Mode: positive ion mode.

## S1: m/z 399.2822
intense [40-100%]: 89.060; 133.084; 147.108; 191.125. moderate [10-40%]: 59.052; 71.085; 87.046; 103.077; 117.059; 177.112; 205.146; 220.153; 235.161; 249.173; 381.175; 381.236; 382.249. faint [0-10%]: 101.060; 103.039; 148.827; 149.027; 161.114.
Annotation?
By mass alone: 103.077 C5H11O2+, 103.039 C4H7O3+, 89.060 C4H9O2+, 71.085 C5H11+. Eluted at 4.1 min.

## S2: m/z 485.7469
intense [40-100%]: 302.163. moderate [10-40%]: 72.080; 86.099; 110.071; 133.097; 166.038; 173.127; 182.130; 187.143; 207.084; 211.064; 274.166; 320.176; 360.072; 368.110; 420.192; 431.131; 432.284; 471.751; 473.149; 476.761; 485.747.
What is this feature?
By mass alone: 133.097 C5H13N2O2+, 72.080 C4H10N+. Eluted at 4.1 min.

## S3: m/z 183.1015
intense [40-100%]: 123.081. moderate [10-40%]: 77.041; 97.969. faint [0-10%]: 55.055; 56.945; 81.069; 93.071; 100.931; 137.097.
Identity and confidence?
Ion C10H15O3+, likely [M+H]+ of C10H14O3; structure open. Eluted at 4.2 min.

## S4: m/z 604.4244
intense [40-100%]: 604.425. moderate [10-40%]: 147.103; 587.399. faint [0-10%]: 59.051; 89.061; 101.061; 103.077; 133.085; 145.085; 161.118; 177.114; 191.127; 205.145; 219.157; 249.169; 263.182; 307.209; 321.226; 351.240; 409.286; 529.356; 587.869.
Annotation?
Mass differences fit NH3 to 587.399. By mass alone: 103.077 C5H11O2+, 101.061 C5H9O2+, 89.061 C4H9O2+. Eluted at 4.2 min.

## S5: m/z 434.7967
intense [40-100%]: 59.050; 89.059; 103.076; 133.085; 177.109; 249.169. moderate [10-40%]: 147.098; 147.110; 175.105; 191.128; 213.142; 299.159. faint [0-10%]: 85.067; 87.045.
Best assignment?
By mass alone: 89.059 C4H9O2+, 87.045 C4H7O2+, 59.050 C3H7O+. Eluted at 4.2 min.

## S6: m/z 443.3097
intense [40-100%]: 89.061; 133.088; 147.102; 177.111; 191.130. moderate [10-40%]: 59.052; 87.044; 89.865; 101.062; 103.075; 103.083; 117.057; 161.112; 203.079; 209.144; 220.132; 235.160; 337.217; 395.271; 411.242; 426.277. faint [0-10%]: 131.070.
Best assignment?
Tentative formulas, best first: C23H43N2O6+, score 0.16. By mass alone: 89.061 C4H9O2+, 87.044 C4H7O2+. Eluted at 4.2 min.

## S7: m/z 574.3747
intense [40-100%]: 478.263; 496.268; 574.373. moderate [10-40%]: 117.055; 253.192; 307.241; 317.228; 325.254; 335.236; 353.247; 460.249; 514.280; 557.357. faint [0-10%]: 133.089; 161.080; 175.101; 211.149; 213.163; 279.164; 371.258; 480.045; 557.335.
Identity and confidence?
By mass alone: 117.055 C5H9O3+. Eluted at 4.2 min.

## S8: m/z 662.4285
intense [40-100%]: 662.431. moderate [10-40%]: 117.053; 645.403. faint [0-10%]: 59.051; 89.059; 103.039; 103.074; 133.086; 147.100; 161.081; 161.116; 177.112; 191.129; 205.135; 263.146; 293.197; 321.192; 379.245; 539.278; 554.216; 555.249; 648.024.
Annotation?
Ion formula probably C30H64NO14+. The call may need more than this one scan. Eluted at 4.2 min.

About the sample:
Sample origin: Homo sapiens
Mass spectrometer: Q-Tof Premier
Study design: Serum metabolomics of human samples analysed by LC-MS on a Q-Tof Premier.
Material: serum
Method: Q-Tof Premier
Study: serum metabolomics
Tags: serum, metabolomics
Accession: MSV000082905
